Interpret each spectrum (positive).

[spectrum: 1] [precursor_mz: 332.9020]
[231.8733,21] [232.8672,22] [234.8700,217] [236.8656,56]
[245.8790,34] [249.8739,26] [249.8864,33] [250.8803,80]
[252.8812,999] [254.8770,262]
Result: Reads as inorganic or metal-containing ion. Estimated probability 0.80. RT = 11.6 min

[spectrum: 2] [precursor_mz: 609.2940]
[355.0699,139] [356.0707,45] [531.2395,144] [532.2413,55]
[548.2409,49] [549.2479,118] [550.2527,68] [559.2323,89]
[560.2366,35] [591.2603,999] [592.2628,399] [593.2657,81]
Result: Reads as siloxane background ion. This scan alone may not settle the call. Estimated probability 0.88. RT = 9.7 min

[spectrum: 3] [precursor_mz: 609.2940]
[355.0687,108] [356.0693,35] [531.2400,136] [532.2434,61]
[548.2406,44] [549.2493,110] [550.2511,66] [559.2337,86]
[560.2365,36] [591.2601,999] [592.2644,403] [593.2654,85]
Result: Reads as siloxane background ion. This scan alone may not settle the call. Estimated probability 0.86. RT = 9.6 min

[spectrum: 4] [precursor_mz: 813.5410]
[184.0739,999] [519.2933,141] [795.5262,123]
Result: Reads as siloxane background ion. This scan alone may not settle the call. Estimated probability 0.93. RT = 10.1 min

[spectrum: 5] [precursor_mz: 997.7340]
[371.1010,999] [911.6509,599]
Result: Reads as siloxane background ion. This scan alone may not settle the call. Estimated probability 0.93. RT = 11.5 min

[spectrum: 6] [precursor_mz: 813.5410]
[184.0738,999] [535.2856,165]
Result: Reads as siloxane background ion. This scan alone may not settle the call. Estimated probability 0.93. RT = 10.2 min

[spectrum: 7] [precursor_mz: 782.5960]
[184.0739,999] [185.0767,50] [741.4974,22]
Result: Best ion formula, uncertain: C43H86NNaO7P+. Another ion of the same compound would help confirm this. Estimated probability 0.73. RT = 10.2 min

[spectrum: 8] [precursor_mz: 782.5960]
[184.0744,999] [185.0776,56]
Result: Best ion formula, uncertain: C43H86NNaO7P+. Another ion of the same compound would help confirm this. Estimated probability 0.87. RT = 9.7 min

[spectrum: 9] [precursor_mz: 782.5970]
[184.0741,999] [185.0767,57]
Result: Best ion formula, uncertain: C45H85NO7P+. Estimated probability 0.85. RT = 9.9 min

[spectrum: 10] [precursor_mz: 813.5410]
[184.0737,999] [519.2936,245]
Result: Reads as siloxane background ion. This scan alone may not settle the call. Estimated probability 0.93. RT = 10.1 min

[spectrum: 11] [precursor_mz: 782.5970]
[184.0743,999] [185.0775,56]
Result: Best ion formula, uncertain: C45H83NO7P+. The selected precursor is its M+2 isotope peak. Estimated probability 0.52. RT = 9.7 min

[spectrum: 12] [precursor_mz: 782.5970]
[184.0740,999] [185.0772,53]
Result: Best ion formula, uncertain: C45H85NO7P+. Estimated probability 0.85. RT = 9.7 min

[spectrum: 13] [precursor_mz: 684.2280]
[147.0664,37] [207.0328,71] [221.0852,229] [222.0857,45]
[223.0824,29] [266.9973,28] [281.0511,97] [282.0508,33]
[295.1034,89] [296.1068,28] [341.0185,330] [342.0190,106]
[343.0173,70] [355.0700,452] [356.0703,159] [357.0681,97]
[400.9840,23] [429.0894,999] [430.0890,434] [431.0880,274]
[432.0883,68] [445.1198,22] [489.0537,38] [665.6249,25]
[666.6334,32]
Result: Reads as siloxane background ion. Estimated probability 0.95. RT = 10.9 min

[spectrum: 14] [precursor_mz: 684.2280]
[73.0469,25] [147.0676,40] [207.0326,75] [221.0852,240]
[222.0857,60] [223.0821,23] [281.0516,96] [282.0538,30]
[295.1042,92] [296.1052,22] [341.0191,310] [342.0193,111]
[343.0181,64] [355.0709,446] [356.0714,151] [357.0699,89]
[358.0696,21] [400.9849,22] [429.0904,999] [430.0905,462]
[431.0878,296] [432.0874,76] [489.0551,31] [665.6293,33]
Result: Reads as siloxane background ion. Estimated probability 0.95. RT = 11.3 min

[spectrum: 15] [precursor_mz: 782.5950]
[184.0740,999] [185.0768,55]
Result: Best ion formula, uncertain: C45H83NO7P+. RT = 9.9 min

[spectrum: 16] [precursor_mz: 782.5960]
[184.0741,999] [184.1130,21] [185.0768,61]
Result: Best ion formula, uncertain: C43H86NNaO7P+. Another ion of the same compound would help confirm this. Estimated probability 0.61. RT = 10.0 min

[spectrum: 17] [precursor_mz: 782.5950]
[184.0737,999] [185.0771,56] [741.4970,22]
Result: Best ion formula, uncertain: C43H86NNaO7P+. Another ion of the same compound would help confirm this. Estimated probability 0.62. RT = 10.2 min

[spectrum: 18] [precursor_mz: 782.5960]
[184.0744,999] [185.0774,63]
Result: Best ion formula, uncertain: C43H86NNaO7P+. Another ion of the same compound would help confirm this. Estimated probability 0.89. RT = 9.8 min

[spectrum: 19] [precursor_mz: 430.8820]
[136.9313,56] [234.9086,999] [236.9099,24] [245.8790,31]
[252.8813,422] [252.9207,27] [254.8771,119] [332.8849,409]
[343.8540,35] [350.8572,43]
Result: Reads as inorganic or metal-containing ion. Estimated probability 0.80. RT = 11.6 min

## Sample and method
Organism or sample type: Camellia sinensis
Study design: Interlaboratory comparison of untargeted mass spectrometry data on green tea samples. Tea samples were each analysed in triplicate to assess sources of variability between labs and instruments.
Material: green tea
Study: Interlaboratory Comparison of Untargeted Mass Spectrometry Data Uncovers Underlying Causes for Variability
